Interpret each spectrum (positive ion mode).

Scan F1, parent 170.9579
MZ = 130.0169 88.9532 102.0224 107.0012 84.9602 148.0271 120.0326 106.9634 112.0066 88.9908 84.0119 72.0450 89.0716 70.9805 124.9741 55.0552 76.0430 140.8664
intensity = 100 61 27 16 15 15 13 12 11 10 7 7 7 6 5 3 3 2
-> No confident formula. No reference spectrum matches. Retention time: 0.7 min.

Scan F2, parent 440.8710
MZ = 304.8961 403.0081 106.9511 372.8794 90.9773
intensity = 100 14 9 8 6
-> Reads as inorganic or metal-containing ion. Retention time: 0.8 min.

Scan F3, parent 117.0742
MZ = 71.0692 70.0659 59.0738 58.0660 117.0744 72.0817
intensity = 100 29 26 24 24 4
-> Composition C5H10NO2+; not identified further. What was isolated is the M+1 isotope of that ion. Retention time: 0.9 min.

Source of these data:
Organism or sample type: Mus musculus
MS platform: Q Exactive
Preparation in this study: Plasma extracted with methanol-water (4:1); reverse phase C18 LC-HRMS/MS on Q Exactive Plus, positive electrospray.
This injection: treatment: prebiotic; strain: C57Bl/6j; health: healthy; method: C18 positive, Q Exactive Plus; extract: methanol-water (4:1); material: blood plasma
Title: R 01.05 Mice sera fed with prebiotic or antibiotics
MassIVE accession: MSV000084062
